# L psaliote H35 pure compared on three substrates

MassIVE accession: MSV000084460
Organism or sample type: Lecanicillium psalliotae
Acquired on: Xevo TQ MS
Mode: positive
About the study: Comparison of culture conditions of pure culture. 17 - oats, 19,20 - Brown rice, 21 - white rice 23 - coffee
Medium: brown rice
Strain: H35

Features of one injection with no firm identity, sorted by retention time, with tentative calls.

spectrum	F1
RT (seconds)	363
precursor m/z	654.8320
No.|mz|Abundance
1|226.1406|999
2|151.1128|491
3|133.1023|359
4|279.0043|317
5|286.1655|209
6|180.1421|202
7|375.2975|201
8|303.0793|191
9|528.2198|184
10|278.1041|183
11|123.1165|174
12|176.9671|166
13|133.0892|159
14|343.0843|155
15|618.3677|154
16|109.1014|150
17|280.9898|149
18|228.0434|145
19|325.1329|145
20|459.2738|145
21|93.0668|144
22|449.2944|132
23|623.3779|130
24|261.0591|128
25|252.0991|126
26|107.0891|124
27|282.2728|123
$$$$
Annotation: By mass alone: 151.1128 C10H15O+, 123.1165 C9H15+, 109.1014 C8H13+.

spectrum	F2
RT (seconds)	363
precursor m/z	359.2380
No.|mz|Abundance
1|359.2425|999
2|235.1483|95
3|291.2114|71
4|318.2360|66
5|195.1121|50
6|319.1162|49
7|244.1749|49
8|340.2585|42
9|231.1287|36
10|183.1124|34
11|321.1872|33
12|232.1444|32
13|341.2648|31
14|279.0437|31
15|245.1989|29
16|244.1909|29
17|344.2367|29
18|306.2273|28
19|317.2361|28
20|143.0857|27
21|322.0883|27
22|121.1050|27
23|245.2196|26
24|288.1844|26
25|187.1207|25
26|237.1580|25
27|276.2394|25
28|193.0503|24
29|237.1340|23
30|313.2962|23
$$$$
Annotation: By mass alone: 143.0857 C11H11+. Candidate ion formulas, none certain: C26H31O+ (score 0.11, explains 25%).

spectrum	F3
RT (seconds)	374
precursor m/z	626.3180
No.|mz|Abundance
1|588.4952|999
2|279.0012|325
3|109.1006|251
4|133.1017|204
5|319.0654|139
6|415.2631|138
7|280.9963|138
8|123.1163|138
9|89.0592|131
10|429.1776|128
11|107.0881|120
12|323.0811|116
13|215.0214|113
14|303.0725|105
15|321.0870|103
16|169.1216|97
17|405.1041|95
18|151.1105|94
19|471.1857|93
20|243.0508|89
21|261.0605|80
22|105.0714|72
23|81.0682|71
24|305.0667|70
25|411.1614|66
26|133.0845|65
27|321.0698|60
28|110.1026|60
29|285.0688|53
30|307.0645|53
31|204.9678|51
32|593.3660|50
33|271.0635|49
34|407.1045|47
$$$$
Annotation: By mass alone: 133.1017 C10H13+, 89.0592 C4H9O2+.
